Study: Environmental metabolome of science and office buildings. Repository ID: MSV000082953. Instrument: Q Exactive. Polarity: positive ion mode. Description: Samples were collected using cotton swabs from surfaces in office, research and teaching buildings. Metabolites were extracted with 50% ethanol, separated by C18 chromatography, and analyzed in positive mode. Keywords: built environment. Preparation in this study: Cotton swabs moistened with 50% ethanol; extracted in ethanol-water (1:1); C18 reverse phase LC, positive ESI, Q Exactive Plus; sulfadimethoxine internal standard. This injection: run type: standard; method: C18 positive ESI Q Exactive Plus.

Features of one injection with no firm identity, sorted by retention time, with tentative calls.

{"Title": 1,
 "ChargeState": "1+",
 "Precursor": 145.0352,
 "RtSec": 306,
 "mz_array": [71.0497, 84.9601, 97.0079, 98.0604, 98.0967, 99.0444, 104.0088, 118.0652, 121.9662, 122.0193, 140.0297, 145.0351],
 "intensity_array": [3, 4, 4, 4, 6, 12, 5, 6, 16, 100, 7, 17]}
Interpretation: No annotation.

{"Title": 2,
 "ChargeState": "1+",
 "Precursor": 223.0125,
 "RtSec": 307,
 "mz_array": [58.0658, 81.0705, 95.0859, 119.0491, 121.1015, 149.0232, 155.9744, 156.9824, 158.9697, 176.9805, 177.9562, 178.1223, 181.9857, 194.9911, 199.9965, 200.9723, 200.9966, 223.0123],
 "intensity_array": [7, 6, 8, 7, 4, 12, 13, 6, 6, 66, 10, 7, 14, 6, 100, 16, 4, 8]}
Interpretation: Low-mass fragments fit 58.0658 C3H8N+.

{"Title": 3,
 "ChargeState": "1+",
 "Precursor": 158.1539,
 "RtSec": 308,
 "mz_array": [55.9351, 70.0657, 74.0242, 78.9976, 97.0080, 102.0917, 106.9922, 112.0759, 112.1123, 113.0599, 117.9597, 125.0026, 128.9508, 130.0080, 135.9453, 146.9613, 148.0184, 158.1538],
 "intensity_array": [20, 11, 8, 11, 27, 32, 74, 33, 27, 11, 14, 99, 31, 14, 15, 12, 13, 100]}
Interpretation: Best ion formula, uncertain: C9H20NO+. Some main peaks are unassigned, so the spectrum may be mixed.

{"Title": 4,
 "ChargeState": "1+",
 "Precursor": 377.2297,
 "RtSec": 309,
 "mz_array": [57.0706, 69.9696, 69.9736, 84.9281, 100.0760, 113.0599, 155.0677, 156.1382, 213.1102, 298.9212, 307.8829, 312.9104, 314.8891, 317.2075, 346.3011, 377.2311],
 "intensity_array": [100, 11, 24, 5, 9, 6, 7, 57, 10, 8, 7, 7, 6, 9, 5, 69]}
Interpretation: Low-mass fragments fit 113.0599 C6H9O2+, 100.0760 C5H10NO+, 57.0706 C4H9+.

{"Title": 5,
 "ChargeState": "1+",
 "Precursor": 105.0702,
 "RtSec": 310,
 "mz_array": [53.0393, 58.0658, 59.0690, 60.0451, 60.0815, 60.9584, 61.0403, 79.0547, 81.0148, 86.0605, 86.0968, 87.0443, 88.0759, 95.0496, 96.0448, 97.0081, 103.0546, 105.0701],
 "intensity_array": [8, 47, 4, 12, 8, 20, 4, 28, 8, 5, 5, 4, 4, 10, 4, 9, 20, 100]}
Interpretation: Low-mass fragments fit 103.0546 C8H7+, 79.0547 C6H7+, 53.0393 C4H5+.

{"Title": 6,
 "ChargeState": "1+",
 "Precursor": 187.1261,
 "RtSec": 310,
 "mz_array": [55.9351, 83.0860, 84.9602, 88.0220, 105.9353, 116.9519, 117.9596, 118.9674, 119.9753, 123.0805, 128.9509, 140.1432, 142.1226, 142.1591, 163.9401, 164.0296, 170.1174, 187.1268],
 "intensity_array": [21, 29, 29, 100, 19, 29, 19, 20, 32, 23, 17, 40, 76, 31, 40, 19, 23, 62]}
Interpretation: Best ion formula, uncertain: C9H19N2S+. The call may need more than this one scan. Some main peaks are unassigned, so the spectrum may be mixed.

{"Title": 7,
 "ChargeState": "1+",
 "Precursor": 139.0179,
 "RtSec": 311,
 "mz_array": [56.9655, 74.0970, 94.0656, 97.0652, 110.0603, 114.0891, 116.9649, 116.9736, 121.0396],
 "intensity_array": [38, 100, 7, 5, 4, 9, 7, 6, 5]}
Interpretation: No annotation.

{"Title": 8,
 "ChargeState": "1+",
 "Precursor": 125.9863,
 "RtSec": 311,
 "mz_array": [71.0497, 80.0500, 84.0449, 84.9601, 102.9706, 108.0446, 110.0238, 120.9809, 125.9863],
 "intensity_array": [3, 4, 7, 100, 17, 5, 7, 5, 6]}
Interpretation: Likely calcium adduct ion: CaC3H4NO2+.

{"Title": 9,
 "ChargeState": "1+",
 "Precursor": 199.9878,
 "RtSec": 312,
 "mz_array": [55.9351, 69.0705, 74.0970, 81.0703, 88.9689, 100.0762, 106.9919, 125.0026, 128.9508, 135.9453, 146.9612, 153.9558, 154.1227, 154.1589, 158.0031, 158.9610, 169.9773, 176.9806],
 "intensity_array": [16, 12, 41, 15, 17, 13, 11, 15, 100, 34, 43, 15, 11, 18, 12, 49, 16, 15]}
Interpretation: Likely iron adduct ion: FeC5H8N2O3+.

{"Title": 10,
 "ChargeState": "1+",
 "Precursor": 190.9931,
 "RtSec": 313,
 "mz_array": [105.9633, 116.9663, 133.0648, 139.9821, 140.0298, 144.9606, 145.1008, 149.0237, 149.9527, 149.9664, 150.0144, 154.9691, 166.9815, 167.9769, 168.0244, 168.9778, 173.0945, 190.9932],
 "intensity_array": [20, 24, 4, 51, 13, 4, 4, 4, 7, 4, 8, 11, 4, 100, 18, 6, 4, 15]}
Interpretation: Reads as inorganic or metal-containing ion.

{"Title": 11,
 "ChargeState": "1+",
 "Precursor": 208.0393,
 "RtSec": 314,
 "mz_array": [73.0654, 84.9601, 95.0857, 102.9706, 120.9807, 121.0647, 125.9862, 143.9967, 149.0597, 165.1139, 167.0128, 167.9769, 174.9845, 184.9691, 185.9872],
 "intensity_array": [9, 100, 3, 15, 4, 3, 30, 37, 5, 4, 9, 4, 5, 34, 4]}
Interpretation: Likely calcium adduct ion: CaC7H10N3O2+.

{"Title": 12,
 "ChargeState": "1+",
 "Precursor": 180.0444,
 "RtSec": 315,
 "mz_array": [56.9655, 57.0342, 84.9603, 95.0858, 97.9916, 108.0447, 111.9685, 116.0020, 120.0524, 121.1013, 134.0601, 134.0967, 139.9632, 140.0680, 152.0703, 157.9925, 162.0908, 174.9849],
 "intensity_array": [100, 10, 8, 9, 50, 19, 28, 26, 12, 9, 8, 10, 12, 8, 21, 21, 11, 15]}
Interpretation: Low-mass fragments fit 57.0342 C3H5O+.

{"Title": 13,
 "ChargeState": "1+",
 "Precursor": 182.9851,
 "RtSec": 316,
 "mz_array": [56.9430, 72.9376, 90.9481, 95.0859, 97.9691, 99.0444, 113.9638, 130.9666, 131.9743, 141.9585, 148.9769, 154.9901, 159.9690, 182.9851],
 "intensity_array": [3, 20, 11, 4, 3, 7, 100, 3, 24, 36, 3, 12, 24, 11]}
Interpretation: Reads as inorganic or metal-containing ion.

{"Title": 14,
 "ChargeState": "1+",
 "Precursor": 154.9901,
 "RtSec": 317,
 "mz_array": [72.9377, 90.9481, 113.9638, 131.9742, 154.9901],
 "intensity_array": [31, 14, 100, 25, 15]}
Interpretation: Reads as inorganic or metal-containing ion.

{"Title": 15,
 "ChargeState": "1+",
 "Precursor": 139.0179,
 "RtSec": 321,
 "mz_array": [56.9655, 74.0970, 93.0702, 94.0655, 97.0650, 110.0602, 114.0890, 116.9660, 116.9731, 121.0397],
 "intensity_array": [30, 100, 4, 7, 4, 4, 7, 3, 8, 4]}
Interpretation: Not annotated.

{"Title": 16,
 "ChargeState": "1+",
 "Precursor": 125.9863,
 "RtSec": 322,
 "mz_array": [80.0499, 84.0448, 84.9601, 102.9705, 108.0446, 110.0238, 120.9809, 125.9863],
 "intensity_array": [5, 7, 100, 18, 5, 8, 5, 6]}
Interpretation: Likely calcium adduct ion: CaC3H4NO2+.

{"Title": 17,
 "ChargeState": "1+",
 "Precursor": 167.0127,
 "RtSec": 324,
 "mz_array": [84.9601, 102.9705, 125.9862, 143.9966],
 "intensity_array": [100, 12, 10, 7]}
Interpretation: Reads as inorganic or metal-containing ion.

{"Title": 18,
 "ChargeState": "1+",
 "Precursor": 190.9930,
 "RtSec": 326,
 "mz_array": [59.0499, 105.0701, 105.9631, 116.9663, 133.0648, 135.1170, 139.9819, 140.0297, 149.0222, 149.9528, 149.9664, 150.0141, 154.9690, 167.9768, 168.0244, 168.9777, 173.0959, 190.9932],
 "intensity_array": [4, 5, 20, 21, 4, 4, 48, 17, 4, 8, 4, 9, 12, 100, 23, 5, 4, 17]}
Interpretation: Reads as inorganic or metal-containing ion.

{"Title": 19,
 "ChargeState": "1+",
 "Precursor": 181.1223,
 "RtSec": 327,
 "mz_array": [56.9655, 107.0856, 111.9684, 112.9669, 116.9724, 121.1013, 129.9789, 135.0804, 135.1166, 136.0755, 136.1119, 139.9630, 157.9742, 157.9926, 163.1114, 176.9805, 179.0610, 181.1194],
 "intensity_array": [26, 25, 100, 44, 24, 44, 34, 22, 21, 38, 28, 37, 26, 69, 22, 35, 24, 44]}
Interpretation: Ion C11H17O2+, likely [M+H]+ of C11H16O2; structure open. Some main peaks are unassigned, so the spectrum may be mixed.

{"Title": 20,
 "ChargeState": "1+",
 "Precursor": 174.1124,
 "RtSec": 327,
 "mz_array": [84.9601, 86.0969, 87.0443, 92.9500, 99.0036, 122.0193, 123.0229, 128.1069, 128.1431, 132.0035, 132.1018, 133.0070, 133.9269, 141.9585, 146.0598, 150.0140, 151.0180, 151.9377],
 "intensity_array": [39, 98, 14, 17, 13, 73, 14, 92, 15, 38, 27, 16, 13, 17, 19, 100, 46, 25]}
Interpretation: Ion C8H16NO3+, likely [M+H]+ of C8H15NO3; structure open.

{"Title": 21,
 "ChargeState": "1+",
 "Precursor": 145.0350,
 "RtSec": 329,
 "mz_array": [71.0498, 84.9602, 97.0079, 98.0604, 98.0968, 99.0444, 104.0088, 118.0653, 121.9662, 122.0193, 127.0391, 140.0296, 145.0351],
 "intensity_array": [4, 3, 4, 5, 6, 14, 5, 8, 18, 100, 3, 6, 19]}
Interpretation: Not annotated.

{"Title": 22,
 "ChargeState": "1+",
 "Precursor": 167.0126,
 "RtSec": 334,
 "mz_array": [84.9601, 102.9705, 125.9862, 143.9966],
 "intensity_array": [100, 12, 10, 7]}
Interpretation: Likely calcium adduct ion: CaC5H7N2O2+.

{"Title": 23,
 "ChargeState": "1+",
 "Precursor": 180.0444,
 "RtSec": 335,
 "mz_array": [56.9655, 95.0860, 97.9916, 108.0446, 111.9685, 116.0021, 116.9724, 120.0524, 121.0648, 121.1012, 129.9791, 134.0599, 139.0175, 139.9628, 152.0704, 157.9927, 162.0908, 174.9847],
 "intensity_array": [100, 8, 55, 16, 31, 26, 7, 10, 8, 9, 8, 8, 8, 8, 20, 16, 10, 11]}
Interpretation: No annotation.

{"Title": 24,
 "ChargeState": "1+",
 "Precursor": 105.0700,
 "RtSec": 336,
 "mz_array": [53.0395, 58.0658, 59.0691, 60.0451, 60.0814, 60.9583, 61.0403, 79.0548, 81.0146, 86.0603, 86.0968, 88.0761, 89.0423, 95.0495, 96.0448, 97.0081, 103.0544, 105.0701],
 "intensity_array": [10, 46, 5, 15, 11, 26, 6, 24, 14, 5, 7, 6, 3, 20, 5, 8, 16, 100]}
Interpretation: Low-mass fragments fit 103.0544 C8H7+, 79.0548 C6H7+.

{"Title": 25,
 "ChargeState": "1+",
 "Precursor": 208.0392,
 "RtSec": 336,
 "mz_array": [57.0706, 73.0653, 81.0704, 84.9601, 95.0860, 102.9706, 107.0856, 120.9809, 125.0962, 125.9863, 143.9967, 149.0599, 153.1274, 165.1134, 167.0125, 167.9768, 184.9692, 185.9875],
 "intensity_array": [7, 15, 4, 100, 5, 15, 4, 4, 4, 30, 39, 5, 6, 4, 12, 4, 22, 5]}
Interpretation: Likely calcium adduct ion: CaC7H10N3O2+.
